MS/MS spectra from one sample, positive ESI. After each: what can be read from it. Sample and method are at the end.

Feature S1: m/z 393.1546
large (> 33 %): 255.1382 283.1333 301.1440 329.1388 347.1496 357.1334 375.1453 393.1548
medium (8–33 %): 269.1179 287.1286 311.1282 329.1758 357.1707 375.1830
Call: Losses from the precursor: H2O to 375.1453, 2 H2O to 357.1334, CH2O2 to 347.1496, CH2O2 + H2O to 329.1388. Composition C20H25O8+; not identified further. Retention 5.5 min.

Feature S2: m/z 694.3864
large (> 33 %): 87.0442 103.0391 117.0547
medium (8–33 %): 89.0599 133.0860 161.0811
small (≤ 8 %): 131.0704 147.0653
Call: [M+NH4]+ of C29H56O17; best candidate, uncertain: COC(=O)COCCOCCOCCOCCOCCOCCOCCOCCOCCOCCOCCOCCOCC(=O)O. Retention 5.5 min.
Possible structures for C29H56O17 [M+NH4]+ (probability): COC(=O)COCCOCCOCCOCCOCCOCCOCCOCCOCCOCCOCCOCCOCC(=O)O, p=0.62 | something else, p=0.38

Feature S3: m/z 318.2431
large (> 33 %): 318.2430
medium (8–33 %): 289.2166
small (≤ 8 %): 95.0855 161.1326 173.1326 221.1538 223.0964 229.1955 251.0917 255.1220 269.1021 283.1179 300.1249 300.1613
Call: Fragment formulas: 289.2166 C19H29O2+, 229.1955 C17H25+. C20H32NO2+; most likely C20H31NO2 as [M+H]+. No structure assigned. Retention 5.5 min.

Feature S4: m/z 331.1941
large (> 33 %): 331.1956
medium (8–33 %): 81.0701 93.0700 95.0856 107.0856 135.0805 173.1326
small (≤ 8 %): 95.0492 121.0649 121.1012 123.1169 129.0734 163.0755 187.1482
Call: Low-mass fragments fit 173.1326 C13H17+, 93.0700 C7H9+, 81.0701 C6H9+. Tentative formulas, best first: C17H31O4S+ (100% of fragment height). If right, neutral C17H30O4S, [M+H]+. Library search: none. Retention 5.5 min.

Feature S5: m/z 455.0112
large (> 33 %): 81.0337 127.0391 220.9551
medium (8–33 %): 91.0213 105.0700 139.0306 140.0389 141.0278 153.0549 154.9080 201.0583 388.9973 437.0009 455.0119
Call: Losses from the precursor: H2O to 437.0009. Low-mass fragments fit 153.0549 C8H9O3+, 127.0391 C6H7O3+, 81.0337 C5H5O+. No formula scored well. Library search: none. Retention 5.5 min.

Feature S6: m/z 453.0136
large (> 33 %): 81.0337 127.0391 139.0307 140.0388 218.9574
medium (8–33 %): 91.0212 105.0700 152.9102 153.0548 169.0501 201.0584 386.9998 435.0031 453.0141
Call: Losses from the precursor: H2O to 435.0031. Low-mass fragments fit 153.0548 C8H9O3+, 127.0391 C6H7O3+, 81.0337 C5H5O+. No formula scored well. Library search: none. Retention 5.5 min.

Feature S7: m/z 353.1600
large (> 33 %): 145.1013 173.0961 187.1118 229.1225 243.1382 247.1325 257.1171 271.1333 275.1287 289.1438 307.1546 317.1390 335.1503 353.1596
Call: Losses from the precursor: H2O to 335.1503, 2 H2O to 317.1390, CH2O2 to 307.1546, CH2O2 + H2O to 289.1438. C18H25O7+; most likely C18H24O7 as [M+H]+. No structure assigned. Retention 5.5 min.

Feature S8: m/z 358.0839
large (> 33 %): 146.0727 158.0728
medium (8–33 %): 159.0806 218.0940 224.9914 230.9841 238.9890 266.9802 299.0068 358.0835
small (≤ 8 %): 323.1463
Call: Reads as calcium adduct ion (CaC10H24NO8S+). Retention 5.6 min.

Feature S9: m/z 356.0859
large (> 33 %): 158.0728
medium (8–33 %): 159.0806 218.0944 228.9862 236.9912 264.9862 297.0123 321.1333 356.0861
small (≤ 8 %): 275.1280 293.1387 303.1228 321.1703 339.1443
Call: Losses from the precursor: C3H9N to 297.0123. Tentative formulas, best first: C16H23BrNO3+ (63% of fragment height). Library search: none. Retention 5.6 min.

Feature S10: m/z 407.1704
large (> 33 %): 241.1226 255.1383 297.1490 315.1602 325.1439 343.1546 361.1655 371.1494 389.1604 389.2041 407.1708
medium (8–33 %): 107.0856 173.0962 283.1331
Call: Losses from the precursor: H2O to 389.1604, 2 H2O to 371.1494, CH2O2 to 361.1655, CH2O2 + H2O to 343.1546. C21H27O8+; most likely C21H26O8 as [M+H]+. No structure assigned. Retention 5.7 min.

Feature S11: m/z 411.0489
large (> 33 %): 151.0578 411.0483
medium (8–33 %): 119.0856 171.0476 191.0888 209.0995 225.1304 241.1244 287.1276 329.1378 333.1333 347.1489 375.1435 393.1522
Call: Low-mass fragments fit 119.0856 C9H11+. Tentative formulas, best first: C16H20BrN4O2S+ (54% of fragment height). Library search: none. Retention 5.7 min.

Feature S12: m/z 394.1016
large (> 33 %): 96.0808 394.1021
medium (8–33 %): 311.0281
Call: Low-mass fragments fit 96.0808 C6H10N+. Tentative formulas, best first: C20H19ClF2NO3+ (70% of fragment height); C19H19F2NO4P+ (70% of fragment height); C13H21N3O9P+ (70% of fragment height). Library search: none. Retention 5.7 min.

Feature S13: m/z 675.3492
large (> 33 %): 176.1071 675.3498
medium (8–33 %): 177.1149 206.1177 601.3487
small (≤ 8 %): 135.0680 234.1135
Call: Losses from the precursor: C2H2O3 to 601.3487. Tentative formulas, best first: C35H51N2O11+ (95% of fragment height). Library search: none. Retention 5.8 min.

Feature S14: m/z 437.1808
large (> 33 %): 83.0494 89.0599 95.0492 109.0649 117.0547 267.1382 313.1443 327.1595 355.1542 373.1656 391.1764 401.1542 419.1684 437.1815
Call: Losses from the precursor: CH2O2 to 391.1764, CH2O2 + H2O to 373.1656. Assigned ions: 373.1656 C21H25O6+, 355.1542 C21H23O5+, 327.1595 C20H23O4+, 117.0547 C5H9O3+, 109.0649 C7H9O+, 89.0599 C4H9O2+. C22H29O9+; most likely C22H28O9 as [M+H]+. No structure assigned. Likely class: Prenol lipids. Retention 5.8 min.

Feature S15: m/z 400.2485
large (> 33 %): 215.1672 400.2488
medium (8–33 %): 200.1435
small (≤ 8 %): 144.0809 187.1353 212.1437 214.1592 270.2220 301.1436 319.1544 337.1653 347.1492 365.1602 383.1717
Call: Main product ions: 301.1436 C18H21O4+, 270.2220 C19H28N+, 214.1592 C15H20N+, 212.1437 C15H18N+, 200.1435 C14H18N+, 144.0809 C10H10N+. Best ion formula, uncertain: C24H34NO4+. Retention 5.8 min.

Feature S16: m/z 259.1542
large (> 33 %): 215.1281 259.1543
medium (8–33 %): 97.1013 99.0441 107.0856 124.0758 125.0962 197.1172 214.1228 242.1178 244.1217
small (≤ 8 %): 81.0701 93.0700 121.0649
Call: Losses from the precursor: C6H10O5 to 97.1013. C13H23O5+; most likely C13H22O5 as [M+H]+. No structure assigned. A better scan would help confirm this. Retention 5.8 min.
Possible structures (probability): 1,4,7-trioxacyclohexadecane-8,16-dione, O=C1CCCCCCCC(=O)OCCOCCO1 as [M+H]+, p=0.44 | 9-[2-(2-hydroxyethoxy)ethoxy]-9-oxononanoic acid, O=C(O)CCCCCCCC(=O)OCCOCCO as [M+H-H2O]+, p=0.04 | bis(2-hydroxyethyl) nonanedioate, O=C(CCCCCCCC(=O)OCCO)OCCO as [M+H-H2O]+, p=0.03 | something else, p=0.49

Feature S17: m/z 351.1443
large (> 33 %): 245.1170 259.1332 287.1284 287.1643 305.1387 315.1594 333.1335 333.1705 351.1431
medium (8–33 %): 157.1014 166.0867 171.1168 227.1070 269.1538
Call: Losses from the precursor: H2O to 333.1335, CH2O2 to 305.1387, CH2O2 + H2O to 287.1284. C18H23O7+; most likely C18H22O7 as [M+H]+. No structure assigned. Retention 5.8 min.

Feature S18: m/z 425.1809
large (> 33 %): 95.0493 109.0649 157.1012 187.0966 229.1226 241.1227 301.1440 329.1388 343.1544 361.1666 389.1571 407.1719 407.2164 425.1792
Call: C21H29O9+; most likely C21H28O9 as [M+H]+. No structure assigned. Likely class: Prenol lipids. Retention 5.8 min.

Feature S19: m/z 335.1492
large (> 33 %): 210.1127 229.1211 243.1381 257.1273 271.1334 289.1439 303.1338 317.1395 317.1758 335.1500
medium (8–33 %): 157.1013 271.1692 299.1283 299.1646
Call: Losses from the precursor: H2O to 317.1395, 2 H2O to 299.1283, CH2O2 to 289.1439, CH2O2 + H2O to 271.1334. Fragment formulas: 317.1395 C18H21O5+, 299.1283 C18H19O4+, 289.1439 C17H21O4+, 271.1334 C17H19O3+, 243.1381 C16H19O2+, 157.1013 C12H13+. C18H23O6+; most likely C18H22O6 as [M+H]+. No structure assigned. Retention 5.8 min.

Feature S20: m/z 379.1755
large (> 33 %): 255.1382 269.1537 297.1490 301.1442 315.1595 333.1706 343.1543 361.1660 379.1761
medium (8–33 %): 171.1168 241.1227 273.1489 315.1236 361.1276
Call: Losses from the precursor: H2O to 361.1660, 2 H2O to 343.1543, CH2O2 to 333.1706, CH2O2 + H2O to 315.1595. Peaks explained: 343.1543 C20H23O5+, 315.1595 C19H23O4+, 255.1382 C17H19O2+. C20H27O7+; most likely C20H26O7 as [M+H]+. No structure assigned. Retention 5.9 min.

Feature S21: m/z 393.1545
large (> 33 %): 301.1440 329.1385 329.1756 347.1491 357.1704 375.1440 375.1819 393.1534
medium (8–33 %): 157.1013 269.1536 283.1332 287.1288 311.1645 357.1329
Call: Losses from the precursor: H2O to 375.1440, 2 H2O to 357.1329, CH2O2 to 347.1491, CH2O2 + H2O to 329.1385. C20H25O8+; most likely C20H24O8 as [M+H]+. No structure assigned. Retention 5.9 min.

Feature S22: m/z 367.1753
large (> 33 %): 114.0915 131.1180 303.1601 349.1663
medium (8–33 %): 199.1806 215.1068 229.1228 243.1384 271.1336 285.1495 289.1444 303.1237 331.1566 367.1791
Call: Losses from the precursor: CH2O2 + H2O to 303.1601. C19H27O7+; most likely C19H26O7 as [M+H]+. No structure assigned. Retention 5.9 min.

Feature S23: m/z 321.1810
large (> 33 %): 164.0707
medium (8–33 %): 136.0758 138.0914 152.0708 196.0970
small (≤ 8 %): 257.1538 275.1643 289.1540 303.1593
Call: Peaks explained: 196.0970 C10H14NO3+, 164.0707 C9H10NO2+, 152.0708 C8H10NO2+, 138.0914 C8H12NO+. Best ion formula, uncertain: C17H25N2O4+. Retention 5.9 min.

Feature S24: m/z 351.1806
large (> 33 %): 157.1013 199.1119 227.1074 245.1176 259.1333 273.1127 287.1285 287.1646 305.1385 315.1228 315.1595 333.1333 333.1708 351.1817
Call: Losses from the precursor: H2O to 333.1708, 2 H2O to 315.1595, C2H6O to 305.1385, CH2O2 + H2O to 287.1646. Fragments: 333.1708 C19H25O5+, 315.1595 C19H23O4+, 287.1646 C18H23O3+, 287.1285 C17H19O4+. C19H27O6+; most likely C19H26O6 as [M+H]+. No structure assigned. Retention 5.9 min.

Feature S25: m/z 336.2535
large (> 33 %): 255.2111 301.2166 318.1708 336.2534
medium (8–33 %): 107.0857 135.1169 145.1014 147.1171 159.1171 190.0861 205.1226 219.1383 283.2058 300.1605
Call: Losses from the precursor: H2O + NH3 to 301.2166. C20H34NO3+; most likely C20H30O3 as [M+NH4]+. No structure assigned. Retention 6.0 min.

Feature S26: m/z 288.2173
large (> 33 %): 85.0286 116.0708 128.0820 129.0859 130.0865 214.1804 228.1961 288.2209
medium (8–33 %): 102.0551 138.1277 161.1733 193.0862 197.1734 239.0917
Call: Losses from the precursor: C2H4O2 to 228.1961. Low-mass fragments fit 130.0865 C6H12NO2+, 116.0708 C5H10NO2+, 85.0286 C4H5O2+. No formula scored well. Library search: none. Retention 6.1 min.

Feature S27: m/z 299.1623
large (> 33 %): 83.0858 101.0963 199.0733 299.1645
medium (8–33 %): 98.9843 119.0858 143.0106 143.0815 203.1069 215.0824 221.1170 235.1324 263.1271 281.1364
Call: [M+H]+ of C12H27O6P; best candidate, uncertain: Bis(2-butoxyethyl) hydrogen phosphate, CCCCOCCOP(=O)(O)OCCOCCCC. Likely class: Organic phosphoric acids and derivatives. Retention 6.1 min.
Possible structures for C12H27O6P [M+H]+ (probability): Bis(2-butoxyethyl) hydrogen phosphate, CCCCOCCOP(=O)(O)OCCOCCCC, p=0.60 | something else, p=0.40

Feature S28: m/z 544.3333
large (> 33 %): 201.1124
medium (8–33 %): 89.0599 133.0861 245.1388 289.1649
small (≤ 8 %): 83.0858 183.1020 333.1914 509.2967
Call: [M+NH4]+ of C24H46O12; best candidate, uncertain: O=C(CCCCCCC(=O)OCCOCCOCCOCCO)OCCOCCOCCOCCO. Likely class: Fatty Acyls. Retention 6.1 min.
Possible structures for C24H46O12 [M+NH4]+ (probability): O=C(CCCCCCC(=O)OCCOCCOCCOCCO)OCCOCCOCCOCCO, p=0.62 | something else, p=0.38

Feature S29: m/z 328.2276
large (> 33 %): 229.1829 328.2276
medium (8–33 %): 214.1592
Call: Best ion formula, uncertain: C21H30NO2+. Retention 6.2 min.

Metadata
Source given for the study: environmental samples
Instrument: Q Exactive
Material: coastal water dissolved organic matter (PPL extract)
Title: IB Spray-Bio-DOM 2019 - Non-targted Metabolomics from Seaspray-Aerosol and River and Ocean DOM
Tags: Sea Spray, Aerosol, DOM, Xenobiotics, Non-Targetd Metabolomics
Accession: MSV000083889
